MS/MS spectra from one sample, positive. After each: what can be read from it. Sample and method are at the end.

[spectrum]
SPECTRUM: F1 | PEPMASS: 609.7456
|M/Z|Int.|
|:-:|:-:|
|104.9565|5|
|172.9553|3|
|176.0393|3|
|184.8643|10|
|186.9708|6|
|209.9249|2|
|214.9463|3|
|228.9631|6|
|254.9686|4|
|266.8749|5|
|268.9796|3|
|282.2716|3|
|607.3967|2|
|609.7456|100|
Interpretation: Likely inorganic or metal-containing ion. Eluted at 453 s.

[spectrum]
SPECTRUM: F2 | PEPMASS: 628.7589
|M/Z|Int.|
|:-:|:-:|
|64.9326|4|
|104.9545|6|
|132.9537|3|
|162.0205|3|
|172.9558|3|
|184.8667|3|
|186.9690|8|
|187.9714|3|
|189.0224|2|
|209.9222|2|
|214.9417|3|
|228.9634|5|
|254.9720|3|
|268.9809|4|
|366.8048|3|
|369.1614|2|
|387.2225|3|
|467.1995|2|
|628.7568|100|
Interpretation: Likely inorganic or metal-containing ion. Eluted at 461 s.

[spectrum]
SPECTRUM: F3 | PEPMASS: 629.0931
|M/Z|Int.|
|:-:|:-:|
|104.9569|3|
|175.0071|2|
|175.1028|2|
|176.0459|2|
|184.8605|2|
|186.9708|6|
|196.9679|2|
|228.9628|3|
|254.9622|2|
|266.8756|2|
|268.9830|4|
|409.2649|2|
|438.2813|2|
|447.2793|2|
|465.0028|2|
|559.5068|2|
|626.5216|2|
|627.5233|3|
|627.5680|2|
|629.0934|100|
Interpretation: Likely inorganic or metal-containing ion. Eluted at 462 s.

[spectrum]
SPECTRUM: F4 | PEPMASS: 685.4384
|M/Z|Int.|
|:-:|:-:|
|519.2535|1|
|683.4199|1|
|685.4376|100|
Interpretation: Ion formula probably C42H63NaO4P+. Another ion of the same compound would help confirm this. Eluted at 490 s.

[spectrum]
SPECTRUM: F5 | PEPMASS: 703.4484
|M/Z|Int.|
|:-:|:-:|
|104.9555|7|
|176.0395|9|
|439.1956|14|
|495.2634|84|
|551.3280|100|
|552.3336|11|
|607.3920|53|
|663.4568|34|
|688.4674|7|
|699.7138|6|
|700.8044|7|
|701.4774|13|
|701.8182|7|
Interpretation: Ion formula probably C42H65NaO5P+. Eluted at 504 s.
Annotated peaks: m/z 607.3920 C38H56O4P+ loss of C4H9NaO; m/z 663.4568 C42H64O4P+ loss of HNaO

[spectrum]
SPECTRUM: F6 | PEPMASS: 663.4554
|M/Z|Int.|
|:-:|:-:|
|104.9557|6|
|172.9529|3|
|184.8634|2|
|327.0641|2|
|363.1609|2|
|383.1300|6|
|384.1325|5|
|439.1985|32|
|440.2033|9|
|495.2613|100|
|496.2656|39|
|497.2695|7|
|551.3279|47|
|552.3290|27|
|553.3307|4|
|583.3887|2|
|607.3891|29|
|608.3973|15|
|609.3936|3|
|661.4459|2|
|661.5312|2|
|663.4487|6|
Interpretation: Ion formula probably C42H64O4P+. This spectrum alone may not be enough to confirm it. Eluted at 505 s.

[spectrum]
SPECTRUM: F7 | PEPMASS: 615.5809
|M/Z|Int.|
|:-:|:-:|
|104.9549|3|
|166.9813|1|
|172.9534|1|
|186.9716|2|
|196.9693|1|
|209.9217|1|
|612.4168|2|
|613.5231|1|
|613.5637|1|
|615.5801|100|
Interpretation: Likely inorganic or metal-containing ion. Eluted at 531 s.

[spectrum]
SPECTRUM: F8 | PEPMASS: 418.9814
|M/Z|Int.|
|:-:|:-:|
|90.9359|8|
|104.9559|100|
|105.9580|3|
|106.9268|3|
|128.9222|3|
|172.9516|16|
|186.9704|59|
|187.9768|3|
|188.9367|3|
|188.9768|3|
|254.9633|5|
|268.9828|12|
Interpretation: Likely inorganic or metal-containing ion. Eluted at 567 s.

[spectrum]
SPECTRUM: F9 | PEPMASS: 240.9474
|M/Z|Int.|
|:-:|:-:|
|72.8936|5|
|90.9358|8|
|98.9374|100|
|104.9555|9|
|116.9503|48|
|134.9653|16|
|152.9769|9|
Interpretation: Likely inorganic or metal-containing ion. Eluted at 568 s.

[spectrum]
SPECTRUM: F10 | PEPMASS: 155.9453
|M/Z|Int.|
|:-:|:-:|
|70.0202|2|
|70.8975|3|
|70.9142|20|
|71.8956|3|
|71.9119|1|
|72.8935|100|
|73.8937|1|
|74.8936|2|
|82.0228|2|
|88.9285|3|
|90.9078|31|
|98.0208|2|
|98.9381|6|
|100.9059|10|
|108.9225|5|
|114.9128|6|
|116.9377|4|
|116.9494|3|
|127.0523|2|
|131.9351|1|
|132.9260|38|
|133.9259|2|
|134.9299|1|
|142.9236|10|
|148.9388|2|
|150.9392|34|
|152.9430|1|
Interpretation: Likely inorganic or metal-containing ion. Eluted at 573 s.

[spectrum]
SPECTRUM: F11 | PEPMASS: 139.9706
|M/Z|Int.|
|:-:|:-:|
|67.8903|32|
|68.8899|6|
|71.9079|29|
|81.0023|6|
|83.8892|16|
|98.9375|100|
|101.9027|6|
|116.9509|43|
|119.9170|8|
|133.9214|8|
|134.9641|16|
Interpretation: Likely inorganic or metal-containing ion. Eluted at 579 s.

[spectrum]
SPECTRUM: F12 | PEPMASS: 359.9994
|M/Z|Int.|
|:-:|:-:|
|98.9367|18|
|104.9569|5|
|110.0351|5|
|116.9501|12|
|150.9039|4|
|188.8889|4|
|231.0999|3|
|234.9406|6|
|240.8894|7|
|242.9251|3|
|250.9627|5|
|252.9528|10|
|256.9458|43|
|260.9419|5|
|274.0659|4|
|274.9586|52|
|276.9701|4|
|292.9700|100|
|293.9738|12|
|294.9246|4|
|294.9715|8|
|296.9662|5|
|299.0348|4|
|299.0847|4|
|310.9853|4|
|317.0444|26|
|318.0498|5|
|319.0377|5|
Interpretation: Likely inorganic or metal-containing ion. Eluted at 585 s.

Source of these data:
Species: Paenibacillus
Instrument: impact HD
Preparation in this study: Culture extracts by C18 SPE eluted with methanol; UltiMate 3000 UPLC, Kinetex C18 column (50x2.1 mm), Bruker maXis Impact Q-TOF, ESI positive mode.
Run details: treatment: no additive; material: bacterial culture extract; time: 96 h; medium: BHI
Title: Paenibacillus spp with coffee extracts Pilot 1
